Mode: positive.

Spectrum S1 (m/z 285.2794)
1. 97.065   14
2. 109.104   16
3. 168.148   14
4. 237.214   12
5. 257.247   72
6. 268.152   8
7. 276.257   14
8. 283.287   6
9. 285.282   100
Tentative formulas, best first: C18H37O2+ 0.13. Precursor loses C2H4 to 257.247. Retention time: 528 s.

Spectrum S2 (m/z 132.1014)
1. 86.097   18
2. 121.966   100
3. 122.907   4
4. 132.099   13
C6H14NO2+; most likely C6H13NO2 as [M+H]+. No structure assigned. Some main peaks are unassigned, so the spectrum may be mixed. Retention time: 529 s.

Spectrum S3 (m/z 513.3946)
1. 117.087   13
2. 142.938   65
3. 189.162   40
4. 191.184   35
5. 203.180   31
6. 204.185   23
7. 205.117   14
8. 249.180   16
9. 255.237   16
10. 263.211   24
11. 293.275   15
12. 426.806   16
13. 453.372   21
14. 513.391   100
Tentative composition C33H53O4+. Some main peaks are unassigned, so the spectrum may be mixed. Retention time: 541 s.

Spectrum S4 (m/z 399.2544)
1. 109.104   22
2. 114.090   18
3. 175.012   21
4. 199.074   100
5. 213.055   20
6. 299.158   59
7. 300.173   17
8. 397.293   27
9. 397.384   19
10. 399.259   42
Tentative composition C25H35O4+. This scan alone may not settle the call. Retention time: 547 s.

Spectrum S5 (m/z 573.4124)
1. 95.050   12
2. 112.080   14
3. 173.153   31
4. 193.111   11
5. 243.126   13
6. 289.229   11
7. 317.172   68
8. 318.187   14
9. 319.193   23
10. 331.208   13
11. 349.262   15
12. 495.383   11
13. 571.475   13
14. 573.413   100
Tentative composition C33H58NaO6+. This scan alone may not settle the call. Retention time: 527 s.

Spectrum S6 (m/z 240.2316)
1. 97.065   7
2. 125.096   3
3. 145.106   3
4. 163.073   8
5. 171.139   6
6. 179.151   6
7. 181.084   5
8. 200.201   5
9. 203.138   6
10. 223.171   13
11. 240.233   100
Tentative composition C15H30NO+. This scan alone may not settle the call. Retention time: 536 s.

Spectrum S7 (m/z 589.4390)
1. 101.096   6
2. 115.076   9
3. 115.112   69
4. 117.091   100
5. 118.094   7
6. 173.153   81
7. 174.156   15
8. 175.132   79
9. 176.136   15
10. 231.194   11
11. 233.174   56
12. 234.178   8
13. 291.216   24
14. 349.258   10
Tentative formulas, best first: C31H61N2O8+ 0.09. Retention time: 531 s.

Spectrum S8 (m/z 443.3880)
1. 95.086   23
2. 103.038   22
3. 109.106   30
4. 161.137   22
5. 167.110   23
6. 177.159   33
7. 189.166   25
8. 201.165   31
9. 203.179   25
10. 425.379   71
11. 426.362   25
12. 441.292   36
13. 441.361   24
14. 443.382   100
Precursor loses NH3 to 426.362, H2O to 425.379. Small ions: 103.038 C4H7O3+, 95.086 C7H11+. Retention time: 525 s.

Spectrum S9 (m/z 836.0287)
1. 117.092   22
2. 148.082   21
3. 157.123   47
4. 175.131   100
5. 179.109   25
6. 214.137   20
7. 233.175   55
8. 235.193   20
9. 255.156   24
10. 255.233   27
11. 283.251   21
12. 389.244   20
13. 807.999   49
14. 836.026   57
Precursor loses C2H4 to 807.999. Retention time: 547 s.

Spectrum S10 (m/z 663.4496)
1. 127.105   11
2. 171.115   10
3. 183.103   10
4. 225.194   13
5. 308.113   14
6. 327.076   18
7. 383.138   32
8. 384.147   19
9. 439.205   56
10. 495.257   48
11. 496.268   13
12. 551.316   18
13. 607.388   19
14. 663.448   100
C42H64O4P+; most likely C42H63O4P as [M+H]+. No structure assigned. Retention time: 548 s.

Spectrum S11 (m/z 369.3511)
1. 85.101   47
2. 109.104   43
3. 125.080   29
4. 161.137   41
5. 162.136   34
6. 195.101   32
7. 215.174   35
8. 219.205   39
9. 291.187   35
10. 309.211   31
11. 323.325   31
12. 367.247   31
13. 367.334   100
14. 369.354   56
Tentative composition C27H45+. This scan alone may not settle the call. Retention time: 537 s.

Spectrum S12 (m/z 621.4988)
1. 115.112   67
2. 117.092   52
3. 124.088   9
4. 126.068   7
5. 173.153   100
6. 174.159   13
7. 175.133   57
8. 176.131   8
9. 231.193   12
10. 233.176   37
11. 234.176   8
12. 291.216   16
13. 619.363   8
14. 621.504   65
Small ions: 117.092 C6H13O2+, 115.112 C7H15O+. Retention time: 532 s.

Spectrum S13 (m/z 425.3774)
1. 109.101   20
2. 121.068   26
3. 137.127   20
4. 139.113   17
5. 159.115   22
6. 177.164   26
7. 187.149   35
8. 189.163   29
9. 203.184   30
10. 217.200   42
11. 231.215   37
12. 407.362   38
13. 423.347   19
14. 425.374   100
Tentative composition C30H49O+. Some main peaks are unassigned, so the spectrum may be mixed. Retention time: 525 s.

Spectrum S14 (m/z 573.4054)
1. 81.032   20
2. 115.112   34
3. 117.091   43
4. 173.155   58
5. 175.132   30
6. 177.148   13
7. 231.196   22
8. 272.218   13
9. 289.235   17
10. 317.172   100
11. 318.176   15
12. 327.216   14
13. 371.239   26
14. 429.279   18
Small ions: 115.112 C7H15O+. Retention time: 525 s.

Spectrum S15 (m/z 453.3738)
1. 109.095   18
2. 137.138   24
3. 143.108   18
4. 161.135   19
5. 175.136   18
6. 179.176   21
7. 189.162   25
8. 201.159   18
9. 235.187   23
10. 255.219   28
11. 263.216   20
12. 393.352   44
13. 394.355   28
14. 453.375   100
Tentative composition C31H49O2+. Some main peaks are unassigned, so the spectrum may be mixed. Retention time: 539 s.

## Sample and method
Sample origin: Homo sapiens
MS platform: maXis
Preparation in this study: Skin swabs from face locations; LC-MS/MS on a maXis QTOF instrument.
Material: facial skin swab
Treatment: Colgate facial cleanser
Time: day 1, 24 hours after first use
Data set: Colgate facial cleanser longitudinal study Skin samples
